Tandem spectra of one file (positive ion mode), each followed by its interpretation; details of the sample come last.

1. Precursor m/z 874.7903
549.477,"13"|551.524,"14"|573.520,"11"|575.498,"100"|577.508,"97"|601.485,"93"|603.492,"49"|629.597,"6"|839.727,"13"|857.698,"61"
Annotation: Tentative composition C55H104NO6+. RT 28.0 min.

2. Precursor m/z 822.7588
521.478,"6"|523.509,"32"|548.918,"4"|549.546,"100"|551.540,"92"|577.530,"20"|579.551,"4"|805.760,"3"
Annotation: Tentative composition C51H100NO6+. A better scan would help confirm this. RT 28.0 min.

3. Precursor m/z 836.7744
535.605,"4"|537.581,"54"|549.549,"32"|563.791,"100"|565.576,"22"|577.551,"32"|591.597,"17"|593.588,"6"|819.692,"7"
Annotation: Tentative composition C52H102NO6+. RT 28.0 min.

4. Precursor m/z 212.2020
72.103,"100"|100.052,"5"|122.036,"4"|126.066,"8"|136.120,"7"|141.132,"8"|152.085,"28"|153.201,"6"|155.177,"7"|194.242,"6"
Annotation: Tentative composition C13H26NO+. Much of the strong signal is not assigned to this ion. RT 28.0 min.

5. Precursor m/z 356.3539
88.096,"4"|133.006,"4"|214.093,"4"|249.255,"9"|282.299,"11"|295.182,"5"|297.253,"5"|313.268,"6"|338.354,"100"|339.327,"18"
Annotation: Composition C22H46NO2+; not identified further. Much of the strong signal is not assigned to this ion. RT 28.0 min.

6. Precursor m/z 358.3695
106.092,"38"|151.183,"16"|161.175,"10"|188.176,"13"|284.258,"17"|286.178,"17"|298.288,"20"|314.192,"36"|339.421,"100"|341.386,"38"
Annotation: Tentative composition C22H48NO2+. RT 28.1 min.

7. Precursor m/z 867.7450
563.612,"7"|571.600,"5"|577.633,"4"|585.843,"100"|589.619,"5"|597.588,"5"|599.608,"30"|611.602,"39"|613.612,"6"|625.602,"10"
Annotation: Composition C54H100NaO6+; not identified further. A better scan would help confirm this. RT 28.1 min.

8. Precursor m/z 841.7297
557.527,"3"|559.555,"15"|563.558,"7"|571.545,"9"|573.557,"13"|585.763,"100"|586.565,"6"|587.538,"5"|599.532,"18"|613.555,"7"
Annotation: Composition C52H98NaO6+; not identified further. A better scan would help confirm this. Much of the strong signal is not assigned to this ion. RT 28.1 min.

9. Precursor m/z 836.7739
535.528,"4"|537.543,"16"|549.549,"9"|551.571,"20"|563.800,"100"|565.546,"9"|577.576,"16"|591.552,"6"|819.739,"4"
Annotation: Tentative composition C52H102NO6+. A better scan would help confirm this. Much of the strong signal is not assigned to this ion. RT 28.1 min.

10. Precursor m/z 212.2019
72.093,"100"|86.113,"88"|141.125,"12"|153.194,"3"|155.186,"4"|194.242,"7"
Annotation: Tentative composition C13H26NO+. Much of the strong signal is not assigned to this ion. RT 28.1 min.

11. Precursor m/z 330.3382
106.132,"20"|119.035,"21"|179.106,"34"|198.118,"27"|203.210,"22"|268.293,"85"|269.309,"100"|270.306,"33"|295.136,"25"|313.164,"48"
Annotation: Composition C20H44NO2+; not identified further. Much of the strong signal is not assigned to this ion. RT 28.2 min.

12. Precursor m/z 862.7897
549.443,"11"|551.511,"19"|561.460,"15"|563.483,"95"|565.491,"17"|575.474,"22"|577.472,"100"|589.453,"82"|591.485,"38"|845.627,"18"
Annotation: Tentative composition C54H104NO6+. Much of the strong signal is not assigned to this ion. RT 28.2 min.

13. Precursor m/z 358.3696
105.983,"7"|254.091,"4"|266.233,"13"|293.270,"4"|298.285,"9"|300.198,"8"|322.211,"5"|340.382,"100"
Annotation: Tentative composition C22H48NO2+. RT 28.2 min.

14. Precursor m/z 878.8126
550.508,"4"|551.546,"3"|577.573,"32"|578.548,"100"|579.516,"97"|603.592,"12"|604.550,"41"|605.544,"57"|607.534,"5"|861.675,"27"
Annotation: Tentative composition C55H106NO6+. The selected precursor is its M+2 isotope peak. RT 28.2 min.

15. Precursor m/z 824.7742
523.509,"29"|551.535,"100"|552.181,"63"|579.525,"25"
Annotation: Composition C51H102NO6+; not identified further. RT 28.3 min.

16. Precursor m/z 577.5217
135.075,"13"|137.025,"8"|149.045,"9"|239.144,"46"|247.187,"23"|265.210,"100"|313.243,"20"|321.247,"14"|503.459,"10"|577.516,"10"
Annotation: Tentative composition C37H69O4+. A better scan would help confirm this. Much of the strong signal is not assigned to this ion. RT 28.3 min.

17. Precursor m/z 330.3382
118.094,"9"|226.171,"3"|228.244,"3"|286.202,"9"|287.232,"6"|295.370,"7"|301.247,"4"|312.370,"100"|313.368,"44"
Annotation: Tentative composition C20H44NO2+. Much of the strong signal is not assigned to this ion. RT 28.3 min.

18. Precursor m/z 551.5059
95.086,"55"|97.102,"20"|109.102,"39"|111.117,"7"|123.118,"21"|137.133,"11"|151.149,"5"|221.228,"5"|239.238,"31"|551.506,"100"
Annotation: Composition C35H67O4+; not identified further. Likely class: Glycerolipids. Estimated probability 1.00. RT 28.3 min.
Peak formulas, by exact mass: 551.506 C35H67O4+ (precursor) | 239.238 C16H31O+ | 221.228 C16H29+ | 151.149 C11H19+ | 137.133 C10H17+ | 123.118 C9H15+ | 111.117 C8H15+ | 109.102 C8H13+ | 97.102 C7H13+ | 95.086 C7H11+

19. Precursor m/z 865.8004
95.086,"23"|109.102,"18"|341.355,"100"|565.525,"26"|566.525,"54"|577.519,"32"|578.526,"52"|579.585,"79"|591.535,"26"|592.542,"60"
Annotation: Tentative composition C53H105N2O6+. A better scan would help confirm this. Estimated probability 0.77. RT 28.3 min.
Peak formulas, by exact mass: 591.535 C33H71N2O6+ | 579.585 C37H75N2O2+ | 577.519 C32H69N2O6+ | 341.355 C21H45N2O+ | 109.102 C8H13+ | 95.086 C7H11+

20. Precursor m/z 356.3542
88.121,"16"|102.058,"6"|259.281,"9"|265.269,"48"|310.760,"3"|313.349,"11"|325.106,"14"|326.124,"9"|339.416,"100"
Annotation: Composition C22H46NO2+; not identified further. RT 28.4 min.

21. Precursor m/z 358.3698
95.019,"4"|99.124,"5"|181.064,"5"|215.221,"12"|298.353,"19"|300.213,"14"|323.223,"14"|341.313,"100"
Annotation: Tentative composition C22H48NO2+. RT 28.4 min.

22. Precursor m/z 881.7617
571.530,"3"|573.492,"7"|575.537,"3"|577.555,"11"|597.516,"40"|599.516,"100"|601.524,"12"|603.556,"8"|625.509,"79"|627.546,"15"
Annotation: Composition C55H102NaO6+; not identified further. A better scan would help confirm this. Much of the strong signal is not assigned to this ion. RT 28.4 min.

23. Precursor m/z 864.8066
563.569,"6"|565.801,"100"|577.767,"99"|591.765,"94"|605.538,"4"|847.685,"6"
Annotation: Tentative composition C54H106NO6+. RT 28.4 min.

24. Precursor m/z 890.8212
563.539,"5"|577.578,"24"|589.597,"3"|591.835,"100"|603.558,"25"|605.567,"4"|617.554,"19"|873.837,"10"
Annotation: Tentative composition C56H108NO6+. Much of the strong signal is not assigned to this ion. RT 28.4 min.

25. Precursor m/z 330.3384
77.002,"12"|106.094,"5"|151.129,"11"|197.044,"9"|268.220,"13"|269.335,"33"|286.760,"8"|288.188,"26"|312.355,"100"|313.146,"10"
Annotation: Composition C20H44NO2+; not identified further. Much of the strong signal is not assigned to this ion. RT 28.5 min.

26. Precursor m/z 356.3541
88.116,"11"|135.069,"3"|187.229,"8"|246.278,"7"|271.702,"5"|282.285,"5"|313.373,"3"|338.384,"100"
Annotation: Tentative composition C22H46NO2+. Much of the strong signal is not assigned to this ion. RT 28.5 min.

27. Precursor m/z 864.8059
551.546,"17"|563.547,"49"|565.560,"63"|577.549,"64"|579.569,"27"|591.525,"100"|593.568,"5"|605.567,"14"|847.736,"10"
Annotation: Tentative composition C54H106NO6+. RT 28.5 min.

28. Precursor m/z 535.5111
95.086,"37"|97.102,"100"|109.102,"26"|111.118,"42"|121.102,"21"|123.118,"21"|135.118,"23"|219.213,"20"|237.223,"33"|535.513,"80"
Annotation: Tentative composition C35H67O3+. Estimated probability 0.58. RT 28.6 min.
Peak formulas, by exact mass: 535.513 C35H67O3+ (precursor) | 237.223 C16H29O+ | 219.213 C16H27+ | 135.118 C10H15+ | 123.118 C9H15+ | 121.102 C9H13+ | 111.118 C8H15+ | 109.102 C8H13+ | 97.102 C7H13+ | 95.086 C7H11+

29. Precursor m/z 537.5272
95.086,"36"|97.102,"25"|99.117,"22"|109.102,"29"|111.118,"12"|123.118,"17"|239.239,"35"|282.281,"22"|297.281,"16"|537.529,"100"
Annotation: Tentative formulas, best first: C35H69O3+ (score 0.83, explains 83%). Top candidate: [M+H]+ of C35H68O3. Under C35H69O3+: peaks explained: 297.281 C19H37O2+, 239.239 C16H31O+, 123.118 C9H15+, 111.118 C8H15+, 109.102 C8H13+, 99.117 C7H15+, 97.102 C7H13+, 95.086 C7H11+. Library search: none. RT 28.6 min.

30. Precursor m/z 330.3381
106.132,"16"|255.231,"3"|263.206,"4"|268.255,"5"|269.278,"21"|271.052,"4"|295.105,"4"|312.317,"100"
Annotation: Composition C20H44NO2+; not identified further. A better scan would help confirm this. Much of the strong signal is not assigned to this ion. RT 28.6 min.

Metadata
Sample origin: Homo sapiens
Acquired on: LTQ Orbitrap Velos
Strain: HEK293T
Material: cells
Treatment: viral protein M plasmid
Time: 48 h
Project: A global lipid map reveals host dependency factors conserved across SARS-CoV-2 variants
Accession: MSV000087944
